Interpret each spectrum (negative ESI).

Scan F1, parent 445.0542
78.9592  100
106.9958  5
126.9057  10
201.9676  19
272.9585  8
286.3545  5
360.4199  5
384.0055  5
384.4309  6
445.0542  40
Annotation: [M-H]- of C11H20N4O11P2, probably Cdp-ethanolamine, NCCOP(=O)(O)OP(=O)(O)OCC1OC(n2ccc(N)nc2=O)C(O)C1O. Likely class: Pyrimidine nucleotides. Eluted at 28.4 min. Collision energy 37.
Annotated peaks: m/z 78.9592 O3P- metaphosphate | m/z 272.9585 C5H7O9P2- | m/z 445.0542 precursor
Ranked candidates for C11H20N4O11P2 [M-H]-: Cdp-ethanolamine, NCCOP(=O)(O)OP(=O)(O)OCC1OC(n2ccc(N)nc2=O)C(O)C1O: 0.77 | none of these: 0.23

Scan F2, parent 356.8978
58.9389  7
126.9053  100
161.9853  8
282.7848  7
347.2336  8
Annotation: Reads as inorganic or metal-containing ion. Eluted at 28.6 min. Collision energy 37.

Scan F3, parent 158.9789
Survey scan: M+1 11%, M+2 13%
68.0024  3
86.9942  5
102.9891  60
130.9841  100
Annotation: Likely magnesium adduct ion: MgC3H3O6-. Eluted at 27.1 min. Collision energy 37.

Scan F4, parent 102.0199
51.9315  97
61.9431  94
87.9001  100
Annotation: Best ion formula, uncertain: C3H4NO3-. Some main peaks are unassigned, so the spectrum may be mixed. The spectrum may be mixed. Eluted at 28.2 min. Collision energy 37.

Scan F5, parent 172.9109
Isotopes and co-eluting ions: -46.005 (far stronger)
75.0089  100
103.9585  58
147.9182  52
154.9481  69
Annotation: Reads as inorganic or metal-containing ion. Eluted at 27.5 min. Collision energy 37.

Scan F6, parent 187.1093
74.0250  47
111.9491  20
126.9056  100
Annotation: Likely formula C8H16N2O3 ([M-H]-, ion C8H15N2O3-). Some main peaks are unassigned, so the spectrum may be mixed. Eluted at 27.5 min. Collision energy 37.

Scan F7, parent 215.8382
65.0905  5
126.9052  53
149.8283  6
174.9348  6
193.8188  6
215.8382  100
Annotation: Reads as inorganic or metal-containing ion. Eluted at 27.1 min. Collision energy 37.

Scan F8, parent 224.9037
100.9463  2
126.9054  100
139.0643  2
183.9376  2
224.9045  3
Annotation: Reads as inorganic or metal-containing ion. Eluted at 27.2 min. Collision energy 37.

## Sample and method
Organism: Mus musculus
MS platform: Thermo Q Exactive Plus Orbitrap
Preparation in this study: Hepatocytes extracted on dry ice with 80:20 methanol:water, dried, reconstituted in acetonitrile:methanol:water; mixed mode HILICpak VT50 2D column, Q Exactive Plus, negative ESI, full MS 65-975 m/z.
Sample: time: 60 min after glutamine; material: primary hepatocytes; treatment: 5 mM glutamine resupply after glutamine-free medium; genotype: wild type; chromatography: Other; HILICpak VT50 2D column (150 mm x 2.0 mm, 5 µm particle size, Shodex, Japan)
Data set: GLS2KO vs WT mouse hepatocytes
